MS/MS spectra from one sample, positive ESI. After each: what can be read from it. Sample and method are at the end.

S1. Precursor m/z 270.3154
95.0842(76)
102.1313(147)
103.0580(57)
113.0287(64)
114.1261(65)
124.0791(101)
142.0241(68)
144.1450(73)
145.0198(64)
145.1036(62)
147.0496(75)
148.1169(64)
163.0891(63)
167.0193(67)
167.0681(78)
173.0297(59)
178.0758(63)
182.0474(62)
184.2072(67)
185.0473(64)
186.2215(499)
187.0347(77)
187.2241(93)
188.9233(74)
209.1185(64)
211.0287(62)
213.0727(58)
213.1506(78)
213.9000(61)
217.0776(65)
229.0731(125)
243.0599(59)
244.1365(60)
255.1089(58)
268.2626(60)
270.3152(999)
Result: Best ion formula, uncertain: C18H40N+. tR 5.0 min.

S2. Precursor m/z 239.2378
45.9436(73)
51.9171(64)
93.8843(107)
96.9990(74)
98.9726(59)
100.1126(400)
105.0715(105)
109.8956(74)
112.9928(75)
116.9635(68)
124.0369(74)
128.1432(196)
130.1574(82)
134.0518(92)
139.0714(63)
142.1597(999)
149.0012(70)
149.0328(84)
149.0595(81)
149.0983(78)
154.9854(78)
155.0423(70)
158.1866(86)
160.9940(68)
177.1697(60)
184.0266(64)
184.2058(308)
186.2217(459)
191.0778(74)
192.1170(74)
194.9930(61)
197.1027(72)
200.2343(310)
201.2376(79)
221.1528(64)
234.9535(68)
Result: Unassigned. tR 4.7 min.

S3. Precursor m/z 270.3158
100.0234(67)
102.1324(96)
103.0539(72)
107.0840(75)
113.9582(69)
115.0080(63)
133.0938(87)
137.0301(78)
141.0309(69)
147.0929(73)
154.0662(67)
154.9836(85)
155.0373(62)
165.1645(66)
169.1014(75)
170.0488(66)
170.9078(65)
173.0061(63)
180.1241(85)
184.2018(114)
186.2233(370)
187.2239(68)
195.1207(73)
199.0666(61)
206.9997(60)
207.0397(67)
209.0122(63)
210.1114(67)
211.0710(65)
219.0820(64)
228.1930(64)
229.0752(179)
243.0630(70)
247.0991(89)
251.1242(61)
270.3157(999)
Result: Best ion formula, uncertain: C18H40N+. tR 5.1 min.

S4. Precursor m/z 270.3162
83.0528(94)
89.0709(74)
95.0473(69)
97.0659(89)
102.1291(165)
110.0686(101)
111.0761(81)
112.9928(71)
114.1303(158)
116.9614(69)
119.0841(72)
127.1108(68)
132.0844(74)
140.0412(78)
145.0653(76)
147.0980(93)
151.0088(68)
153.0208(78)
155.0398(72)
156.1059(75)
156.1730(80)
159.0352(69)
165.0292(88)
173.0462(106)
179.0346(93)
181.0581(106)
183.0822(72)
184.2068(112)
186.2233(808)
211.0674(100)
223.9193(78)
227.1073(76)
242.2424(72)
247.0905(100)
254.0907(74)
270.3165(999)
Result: Best ion formula, uncertain: C18H40N+. tR 5.0 min.

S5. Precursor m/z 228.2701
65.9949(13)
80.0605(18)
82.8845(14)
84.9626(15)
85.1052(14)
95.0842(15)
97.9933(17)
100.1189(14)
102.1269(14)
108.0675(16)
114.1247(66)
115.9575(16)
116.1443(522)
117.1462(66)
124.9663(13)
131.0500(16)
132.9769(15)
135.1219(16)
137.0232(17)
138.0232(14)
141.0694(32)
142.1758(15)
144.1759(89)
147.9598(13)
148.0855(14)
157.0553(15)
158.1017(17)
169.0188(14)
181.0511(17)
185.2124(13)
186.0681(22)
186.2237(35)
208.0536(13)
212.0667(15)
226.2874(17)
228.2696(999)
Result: Best ion formula, uncertain: C15H34N+. Class: Organonitrogen compounds. tR 5.2 min.
Fragment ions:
116.1443 C7H18N+
144.1759 C9H22N+ (loss of C6H12)
186.2237 C12H28N+ (loss of C3H6)
228.2696 precursor

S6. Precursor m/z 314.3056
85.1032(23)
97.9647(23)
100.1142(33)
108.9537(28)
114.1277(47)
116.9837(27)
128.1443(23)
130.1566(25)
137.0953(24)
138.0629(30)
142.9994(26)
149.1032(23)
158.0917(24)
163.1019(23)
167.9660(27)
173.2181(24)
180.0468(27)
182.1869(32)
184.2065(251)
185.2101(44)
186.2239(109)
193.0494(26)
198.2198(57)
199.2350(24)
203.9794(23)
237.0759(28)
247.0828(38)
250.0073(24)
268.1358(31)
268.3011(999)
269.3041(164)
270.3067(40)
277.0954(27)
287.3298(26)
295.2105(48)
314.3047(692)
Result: Likely formula C19H39NO2 ([M+H]+, ion C19H40NO2+). This scan alone may not settle the call. tR 5.5 min.
Fragment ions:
114.1277 C7H16N+
184.2065 C12H26N+
186.2239 C12H28N+
198.2198 C13H28N+
268.3011 C18H38N+ (loss of CH2O2)
314.3047 precursor

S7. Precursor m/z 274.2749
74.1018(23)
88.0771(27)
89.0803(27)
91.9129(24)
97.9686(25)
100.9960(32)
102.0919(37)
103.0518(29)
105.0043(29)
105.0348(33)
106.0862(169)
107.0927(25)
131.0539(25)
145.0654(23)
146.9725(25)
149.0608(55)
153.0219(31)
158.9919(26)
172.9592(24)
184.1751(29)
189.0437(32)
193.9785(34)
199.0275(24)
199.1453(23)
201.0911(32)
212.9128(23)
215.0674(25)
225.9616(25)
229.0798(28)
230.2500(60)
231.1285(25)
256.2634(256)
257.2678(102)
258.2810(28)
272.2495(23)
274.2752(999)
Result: Best ion formula, uncertain: C16H36NO2+. tR 5.2 min.
Structure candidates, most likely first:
Palmitic acid, CCCCCCCCCCCCCCCC(=O)O as [M+NH4]+: 0.24
Lauryldiethanolamine, CCCCCCCCCCCCN(CCO)CCO as [M+H]+: 0.09
none of these: 0.67
Fragment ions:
88.0771 C4H10NO+
102.0919 C5H12NO+
106.0862 C4H12NO2+
230.2500 C14H32NO+ (loss of C2H4O)
256.2634 C16H34NO+ (loss of H2O)
274.2752 precursor

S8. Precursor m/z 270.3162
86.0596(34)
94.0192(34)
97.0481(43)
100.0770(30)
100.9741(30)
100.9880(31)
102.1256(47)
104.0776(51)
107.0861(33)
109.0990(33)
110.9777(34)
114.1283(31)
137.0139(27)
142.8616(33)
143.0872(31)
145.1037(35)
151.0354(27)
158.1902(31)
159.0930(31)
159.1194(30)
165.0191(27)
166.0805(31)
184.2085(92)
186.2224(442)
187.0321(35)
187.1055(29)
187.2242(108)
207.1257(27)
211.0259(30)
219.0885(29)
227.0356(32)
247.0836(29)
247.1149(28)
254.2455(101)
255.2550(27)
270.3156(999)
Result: Best ion formula, uncertain: C18H40N+. Class: Organonitrogen compounds. tR 5.4 min.
Fragment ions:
114.1283 C7H16N+
158.1902 C10H24N+
186.2224 C12H28N+ (loss of C6H12)
270.3156 precursor

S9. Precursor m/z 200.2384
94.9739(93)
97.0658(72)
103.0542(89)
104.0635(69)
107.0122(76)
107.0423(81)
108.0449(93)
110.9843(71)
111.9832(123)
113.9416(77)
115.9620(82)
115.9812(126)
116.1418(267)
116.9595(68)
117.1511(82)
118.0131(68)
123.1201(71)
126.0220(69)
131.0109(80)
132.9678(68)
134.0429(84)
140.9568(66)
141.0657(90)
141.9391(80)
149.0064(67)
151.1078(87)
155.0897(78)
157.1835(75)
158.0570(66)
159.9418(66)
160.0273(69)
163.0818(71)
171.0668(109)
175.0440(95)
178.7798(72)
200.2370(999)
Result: Unknown. tR 4.2 min.

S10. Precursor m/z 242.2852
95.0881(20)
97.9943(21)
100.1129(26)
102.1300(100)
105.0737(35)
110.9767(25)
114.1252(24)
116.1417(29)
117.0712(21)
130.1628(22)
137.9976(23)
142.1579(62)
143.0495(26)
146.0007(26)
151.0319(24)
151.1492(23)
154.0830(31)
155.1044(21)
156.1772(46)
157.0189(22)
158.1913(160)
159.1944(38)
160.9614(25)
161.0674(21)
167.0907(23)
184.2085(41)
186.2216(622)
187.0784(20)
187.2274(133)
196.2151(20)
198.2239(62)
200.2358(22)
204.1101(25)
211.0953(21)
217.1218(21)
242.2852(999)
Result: Ion formula C16H36N+; adduct and structure open. Class: Organonitrogen compounds. This scan alone may not settle the call. tR 5.3 min.
Structure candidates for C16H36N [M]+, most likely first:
dibutyl-ethyl-hexylazanium, CCCCCC[N+](CC)(CCCC)CCCC: 0.16
none of these: 0.84
Fragment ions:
100.1129 C6H14N+
116.1417 C7H18N+
142.1579 C9H20N+
158.1913 C10H24N+ (loss of C6H12)
186.2216 C12H28N+ (loss of C4H8)
198.2239 C13H28N+ (loss of C3H8)
242.2852 precursor

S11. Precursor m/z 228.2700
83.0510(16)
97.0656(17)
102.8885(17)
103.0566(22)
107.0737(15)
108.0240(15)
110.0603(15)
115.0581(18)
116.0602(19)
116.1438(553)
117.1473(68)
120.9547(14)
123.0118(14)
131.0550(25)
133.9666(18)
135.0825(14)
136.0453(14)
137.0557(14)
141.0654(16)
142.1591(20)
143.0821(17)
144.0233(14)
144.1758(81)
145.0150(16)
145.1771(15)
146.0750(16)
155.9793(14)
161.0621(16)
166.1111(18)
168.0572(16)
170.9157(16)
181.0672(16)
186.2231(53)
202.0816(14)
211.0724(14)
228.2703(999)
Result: By mass alone: 144.1758 C9H22N+, 116.1438 C7H18N+. Tentative formulas, best first: C15H34N+ (42% of fragment height). tR 5.2 min.

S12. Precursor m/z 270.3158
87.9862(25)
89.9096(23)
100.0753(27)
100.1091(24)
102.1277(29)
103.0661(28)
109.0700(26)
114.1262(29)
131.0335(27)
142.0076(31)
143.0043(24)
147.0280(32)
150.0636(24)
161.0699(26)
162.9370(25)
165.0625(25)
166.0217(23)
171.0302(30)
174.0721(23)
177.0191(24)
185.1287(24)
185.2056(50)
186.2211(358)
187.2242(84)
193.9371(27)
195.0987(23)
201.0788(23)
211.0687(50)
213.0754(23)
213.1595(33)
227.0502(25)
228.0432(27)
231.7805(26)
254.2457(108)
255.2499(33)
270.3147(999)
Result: Best ion formula, uncertain: C18H40N+. Class: Organonitrogen compounds. tR 5.3 min.
Fragment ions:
102.1277 C6H16N+
114.1262 C7H16N+
186.2211 C12H28N+ (loss of C6H12)
270.3147 precursor

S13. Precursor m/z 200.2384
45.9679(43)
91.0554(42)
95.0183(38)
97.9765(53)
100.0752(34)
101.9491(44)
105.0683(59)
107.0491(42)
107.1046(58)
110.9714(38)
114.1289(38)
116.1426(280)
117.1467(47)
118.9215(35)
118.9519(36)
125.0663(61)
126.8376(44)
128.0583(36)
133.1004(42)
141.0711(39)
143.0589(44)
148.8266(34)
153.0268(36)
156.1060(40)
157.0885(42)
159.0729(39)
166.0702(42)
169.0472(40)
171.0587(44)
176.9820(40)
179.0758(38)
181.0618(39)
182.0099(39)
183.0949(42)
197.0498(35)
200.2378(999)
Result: By mass alone: 116.1426 C7H18N+, 114.1289 C7H16N+. tR 4.3 min.

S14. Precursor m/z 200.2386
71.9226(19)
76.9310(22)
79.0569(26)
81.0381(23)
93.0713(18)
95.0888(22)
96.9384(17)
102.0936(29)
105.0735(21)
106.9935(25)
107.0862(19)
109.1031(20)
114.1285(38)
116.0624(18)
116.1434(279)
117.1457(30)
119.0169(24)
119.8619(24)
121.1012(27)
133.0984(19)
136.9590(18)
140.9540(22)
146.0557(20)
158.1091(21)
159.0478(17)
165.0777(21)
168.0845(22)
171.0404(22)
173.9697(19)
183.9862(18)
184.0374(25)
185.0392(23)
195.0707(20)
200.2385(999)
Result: By mass alone: 116.1434 C7H18N+, 114.1285 C7H16N+. tR 4.5 min.

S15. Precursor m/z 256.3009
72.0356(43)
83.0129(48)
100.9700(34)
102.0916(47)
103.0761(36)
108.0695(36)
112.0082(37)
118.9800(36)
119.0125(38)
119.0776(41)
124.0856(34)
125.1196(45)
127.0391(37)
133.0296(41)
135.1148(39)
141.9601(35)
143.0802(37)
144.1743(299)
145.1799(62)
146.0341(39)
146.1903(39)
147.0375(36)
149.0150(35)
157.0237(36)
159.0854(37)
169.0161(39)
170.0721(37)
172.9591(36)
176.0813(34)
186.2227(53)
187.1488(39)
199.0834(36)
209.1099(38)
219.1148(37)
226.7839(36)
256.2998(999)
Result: Best ion formula, uncertain: C17H38N+. This scan alone may not settle the call. tR 5.5 min.

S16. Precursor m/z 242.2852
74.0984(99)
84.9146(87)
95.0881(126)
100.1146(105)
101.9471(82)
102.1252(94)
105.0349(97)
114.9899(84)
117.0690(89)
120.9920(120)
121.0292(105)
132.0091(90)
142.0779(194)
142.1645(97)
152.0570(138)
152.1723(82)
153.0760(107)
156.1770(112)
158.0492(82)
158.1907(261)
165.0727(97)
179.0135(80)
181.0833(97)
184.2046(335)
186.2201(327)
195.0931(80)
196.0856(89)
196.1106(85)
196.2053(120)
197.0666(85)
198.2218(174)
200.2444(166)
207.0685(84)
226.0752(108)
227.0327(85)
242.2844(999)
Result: Best ion formula, uncertain: C16H36N+. tR 5.3 min.

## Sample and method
Acquired on: maXis
Study design: Bacteria isolated from several cave sites were profiled by untargeted LC-MS/MS metabolomics. Samples were run on multi-well plates together with blank and wash runs.
Run type: blank
Title: Cave Bacteria Metabolic Profiling
Tags: Cave Bacteria
